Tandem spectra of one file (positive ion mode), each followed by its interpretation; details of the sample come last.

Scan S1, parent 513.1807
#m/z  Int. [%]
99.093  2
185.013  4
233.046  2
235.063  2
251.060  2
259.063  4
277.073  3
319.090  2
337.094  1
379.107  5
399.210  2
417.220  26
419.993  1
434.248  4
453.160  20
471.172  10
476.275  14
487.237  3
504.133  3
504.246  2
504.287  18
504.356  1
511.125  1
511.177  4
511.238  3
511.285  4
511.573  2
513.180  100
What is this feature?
Losses from the precursor: C2H2O to 471.172, C2H4O2 to 453.160. Small ions: 99.093 C5H11N2+. No confident formula. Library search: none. Eluted at 0.7 min.

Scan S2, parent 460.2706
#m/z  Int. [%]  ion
119.086  16  C9H11+
133.066  1
135.080  10  C9H11O+
147.065  1
281.139  8  C15H21O5+
295.119  2
397.205  2
415.212  100  C24H31O6+ (loss of C2H7N)
460.270  39  C26H38NO6+ precursor
What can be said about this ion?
Ion formula probably C26H38NO6+. Eluted at 0.8 min.

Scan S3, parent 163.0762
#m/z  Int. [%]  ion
50.020  4
51.027  16
53.042  41
55.023  2
77.040  11
81.039  3
91.057  2
95.053  3
105.034  90  C7H5O+ (loss of C3H6O)
147.077  3
147.093  2
163.075  100  C10H11O2+ precursor
What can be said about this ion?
Likely formula C10H10O2 ([M+H]+, ion C10H11O2+). A better scan would help confirm this. Eluted at 1.0 min.
Chance of each structure for C10H10O2 [M+H]+: Benzoylacetone, CC(=O)CC(=O)c1ccccc1, p=17% | cyclopropyl benzoate, O=C(OC1CC1)c1ccccc1, p=11% | 5-hex-2-ynylidenefuran-2-one, CCCC#CC=C1C=CC(=O)O1, p=5% | Allyl benzoate, C=CCOC(=O)c1ccccc1, p=4% | prop-1-en-2-yl benzoate, C=C(C)OC(=O)c1ccccc1, p=4% | not listed, p=59%

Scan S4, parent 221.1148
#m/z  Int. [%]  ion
53.043  2
57.073  3
79.053  2
118.985  2
128.063  3
131.049  4
133.100  4
137.060  9  C8H9O2+ (loss of C3H9NaO)
141.069  3
143.085  3
144.056  2
145.066  9
146.073  13
147.082  2
151.074  2
151.113  3
161.072  3
161.096  100  C11H13O+ (loss of H5NaO2)
163.040  2
163.076  37
165.054  5
175.112  7
179.040  2
179.106  9  C9H16NaO2+ (loss of C2H2O)
193.083  4  C9H14NaO3+ (loss of C2H4)
193.123  8
203.107  6
221.117  60  C11H18NaO3+ precursor
Which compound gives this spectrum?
Ion formula probably C11H18NaO3+. Eluted at 1.0 min.

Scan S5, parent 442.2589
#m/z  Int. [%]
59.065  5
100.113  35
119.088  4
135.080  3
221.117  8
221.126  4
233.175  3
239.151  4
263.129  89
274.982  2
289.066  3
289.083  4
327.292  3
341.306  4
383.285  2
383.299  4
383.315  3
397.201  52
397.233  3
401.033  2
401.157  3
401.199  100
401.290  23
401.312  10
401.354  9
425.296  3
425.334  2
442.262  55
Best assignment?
Losses from the precursor: C2H7N to 397.201. Small ions: 100.113 C6H14N+. No confident formula. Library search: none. Eluted at 1.0 min.

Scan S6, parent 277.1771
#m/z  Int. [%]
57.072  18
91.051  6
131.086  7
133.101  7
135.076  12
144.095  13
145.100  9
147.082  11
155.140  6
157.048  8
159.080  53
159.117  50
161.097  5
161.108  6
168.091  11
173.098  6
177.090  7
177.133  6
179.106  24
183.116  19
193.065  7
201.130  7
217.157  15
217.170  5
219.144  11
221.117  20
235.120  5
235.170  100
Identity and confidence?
Losses from the precursor: C2H4O2 to 217.157. No confident formula. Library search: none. Eluted at 1.0 min.

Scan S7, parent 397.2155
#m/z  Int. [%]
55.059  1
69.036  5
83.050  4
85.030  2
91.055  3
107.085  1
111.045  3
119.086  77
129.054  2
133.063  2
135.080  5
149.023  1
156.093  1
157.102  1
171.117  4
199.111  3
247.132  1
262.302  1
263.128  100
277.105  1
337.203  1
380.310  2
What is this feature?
Small ions: 119.086 C9H11+. Candidate ion formulas, none certain: C20H33N2O4S+ (75% of fragment height). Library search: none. Eluted at 1.1 min.

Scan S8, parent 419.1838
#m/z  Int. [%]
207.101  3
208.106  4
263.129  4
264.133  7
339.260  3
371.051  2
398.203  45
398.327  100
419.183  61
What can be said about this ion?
Ion formula probably C24H28NaO5+. Some main peaks are unassigned, so the spectrum may be mixed. Eluted at 1.1 min.

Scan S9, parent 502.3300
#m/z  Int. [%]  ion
184.074  44  C5H15NO4P+
203.178  3
258.113  1
269.228  2
311.260  4  C19H35O3+
330.278  1
361.275  74  C23H37O3+
443.255  1
476.317  17  C24H47NO6P+ (loss of C2H2)
484.276  1
494.325  100
500.751  1
What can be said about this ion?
The ion is C26H49NO6P+. This ion alone may not settle the call. Eluted at 1.2 min.

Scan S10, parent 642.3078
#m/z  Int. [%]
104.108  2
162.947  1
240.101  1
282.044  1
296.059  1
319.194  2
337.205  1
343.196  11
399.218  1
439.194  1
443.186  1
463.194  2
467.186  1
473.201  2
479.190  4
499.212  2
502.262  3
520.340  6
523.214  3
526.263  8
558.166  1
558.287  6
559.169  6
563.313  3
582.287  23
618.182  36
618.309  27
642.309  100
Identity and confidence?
Losses from the precursor: C2H4O2 to 582.287. Small ions: 104.108 C5H14NO+. No confident formula. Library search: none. Eluted at 1.2 min.

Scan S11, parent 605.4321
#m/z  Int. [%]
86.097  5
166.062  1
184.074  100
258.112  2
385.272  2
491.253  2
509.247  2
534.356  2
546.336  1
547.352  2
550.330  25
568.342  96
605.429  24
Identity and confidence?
Ion formula probably C31H62N2O7P+. A better scan would help confirm this. Eluted at 1.3 min.

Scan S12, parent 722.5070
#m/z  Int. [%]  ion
89.061  1
133.087  1  C6H13O3+
177.113  2  C8H17O4+
221.139  1
247.206  1  C17H27O+
291.233  4  C19H31O2+
335.261  1  C21H35O3+
579.337  1
618.181  2
655.381  1
661.455  3  C35H65O11+ (loss of C2H7NO)
678.481  17  C35H68NO11+ (loss of C2H4O)
683.435  21
705.480  12  C37H69O12+ (loss of NH3)
720.221  1
722.507  100  C37H72NO12+ precursor
What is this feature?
The ion is C37H72NO12+. Eluted at 1.3 min.

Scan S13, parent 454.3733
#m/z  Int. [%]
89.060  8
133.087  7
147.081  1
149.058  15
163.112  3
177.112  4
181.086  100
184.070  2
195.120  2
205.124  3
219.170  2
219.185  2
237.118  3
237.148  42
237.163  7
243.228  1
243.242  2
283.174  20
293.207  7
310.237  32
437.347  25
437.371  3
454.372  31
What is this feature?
Losses from the precursor: NH3 to 437.347. Small ions: 133.087 C6H13O3+, 89.060 C4H9O2+. No confident formula. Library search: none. Eluted at 1.4 min.

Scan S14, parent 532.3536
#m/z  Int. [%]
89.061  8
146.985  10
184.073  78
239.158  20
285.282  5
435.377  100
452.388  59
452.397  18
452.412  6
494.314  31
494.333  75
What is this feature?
Losses from the precursor: SO3 to 452.397, HPO3 to 452.388. No confident formula. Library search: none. Eluted at 1.5 min.

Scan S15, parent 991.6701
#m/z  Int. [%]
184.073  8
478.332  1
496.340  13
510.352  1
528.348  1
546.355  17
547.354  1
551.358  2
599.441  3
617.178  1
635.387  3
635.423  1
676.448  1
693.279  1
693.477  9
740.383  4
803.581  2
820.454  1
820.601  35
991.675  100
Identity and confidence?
Ion formula probably C48H101N2O14P2+. A better scan would help confirm this. Eluted at 1.5 min.

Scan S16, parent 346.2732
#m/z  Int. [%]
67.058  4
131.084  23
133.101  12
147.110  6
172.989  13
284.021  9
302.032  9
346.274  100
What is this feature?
Ion formula probably C22H36NO2+. A better scan would help confirm this. Eluted at 1.6 min.

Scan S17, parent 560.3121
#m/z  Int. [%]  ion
184.074  20
313.277  2
478.332  11
496.342  100
501.239  4  C23H43KO7P+ (loss of C3H9N)
504.274  1
543.390  3
554.391  4
560.311  23  C26H52KNO7P+ precursor
Best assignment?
Probably LPC 18:1, C26H52NO7P, as [M+K]+. This ion alone may not settle the call. Eluted at 1.7 min.

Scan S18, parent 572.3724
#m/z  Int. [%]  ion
104.108  1
184.074  55  C5H15NO4P+
313.276  1
419.255  1
443.277  1
478.330  5  C24H49NO6P+ (loss of C6H6O)
496.339  13  C24H51NO7P+ (loss of C6H4)
502.290  1
502.350  3
554.361  5  C30H53NO6P+ (loss of H2O)
570.562  1
572.371  100  C30H55NO7P+ precursor
Which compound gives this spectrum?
Ion formula probably C30H55NO7P+. Class: Glycerophospholipids. Eluted at 1.7 min.

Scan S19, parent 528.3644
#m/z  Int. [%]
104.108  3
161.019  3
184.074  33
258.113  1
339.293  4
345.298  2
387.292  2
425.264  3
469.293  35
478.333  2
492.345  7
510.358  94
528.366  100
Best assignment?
Losses from the precursor: C3H9N to 469.293. Candidate ion formulas, none certain: C30H51NNaO5+ (87% of fragment height). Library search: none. Eluted at 1.8 min.

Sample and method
Source: Mus musculus
Method: QTOF positive mode
Treatment: control diet (maternal)
Time: 10.4 months of age
Material: plasma
Title: Metabolomics Workbench ST000779 - GNPS - Lipidomics pilot project for mice exposure to bisphenol A and high fat diets
Keywords: Metabolomics Workbench, ST000779, MS analysis
